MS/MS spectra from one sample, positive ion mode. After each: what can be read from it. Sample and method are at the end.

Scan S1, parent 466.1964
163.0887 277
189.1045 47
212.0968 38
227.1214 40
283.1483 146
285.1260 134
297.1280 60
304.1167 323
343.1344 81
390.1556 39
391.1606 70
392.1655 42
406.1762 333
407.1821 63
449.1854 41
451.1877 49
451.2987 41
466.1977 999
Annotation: Best ion formula, uncertain: C25H28N3O6+. Class: Tetrapyrroles and derivatives. A better scan would help confirm this. Confidence 0.73. Retention time: 3.9 min.
Possible structures for C25H27N3O6 [M+H]+ (probability): C=CC1=C(C)C(=Cc2[nH]c(C=C3NC(=O)C(C)=C3CCC(=O)O)c(CCC(=O)O)c2C)NC1=O: 0.22; Uroerythrin, C=CC1=C(C)C(=O)N=C1C=c1[nH]c(=Cc2[nH]c(O)c(C)c2CCC(=O)O)c(CCC(=O)O)c1C: 0.21; none of these: 0.57
Fragment ions: 283.1483: C22H19+; 297.1280: C22H17O+; 304.1167: C16H18NO5+; 343.1344: C23H19O3+; 390.1556: C23H22N2O4+•; 406.1762: C23H24N3O4+; 466.1977: C25H28N3O6+ precursor

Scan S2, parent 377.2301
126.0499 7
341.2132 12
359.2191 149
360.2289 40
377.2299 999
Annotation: [M+Na]+ of C20H34O5; best candidate, uncertain: dinoprost, CCCCCC(O)C=CC1C(O)CC(O)C1CC=CCCCC(=O)O. Class: Fatty Acyls. Confidence 0.68. Retention time: 3.9 min.
Possible structures for C20H34O5 [M+Na]+ (probability): dinoprost, CCCCCC(O)C=CC1C(O)CC(O)C1CC=CCCCC(=O)O: 0.68; 5-F2c-IsoP, CCCCCC=CCC1C(O)CC(O)C1C=CC(O)CCCC(=O)O: 0.05; CCCCCC1C(=O)CC(O)C1C=CC(O)CCCCCCC(=O)O: 0.04; CCC(O)C=CC1C(O)CC(O)C1CC=CCCCCCCC(=O)O: 0.04; none of these: 0.19
Fragment ions: 359.2191: C20H32NaO4+; 360.2289: C20H33NaO4+•; 377.2299: C20H34NaO5+ precursor

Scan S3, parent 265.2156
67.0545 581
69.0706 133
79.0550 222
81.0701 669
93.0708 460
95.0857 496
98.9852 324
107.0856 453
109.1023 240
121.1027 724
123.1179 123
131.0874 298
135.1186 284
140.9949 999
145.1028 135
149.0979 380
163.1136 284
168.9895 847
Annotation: The ion is C17H29O2+. A better scan would help confirm this. Much of the strong signal is not assigned to this ion. Retention time: 3.9 min.

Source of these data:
Organism or sample type: Mus musculus
Mass spectrometer: Q-Exactive
Preparation in this study: Small molecules extracted from mouse lung tissue; positive mode LC-MS/MS on a Q-Exactive.
Sample: method: positive mode LC-MS/MS, Q-Exactive; medium: high-fat diet; material: lung tissue; genotype: LDLR knockout
Dataset: Mouse Lung Tissue Extract
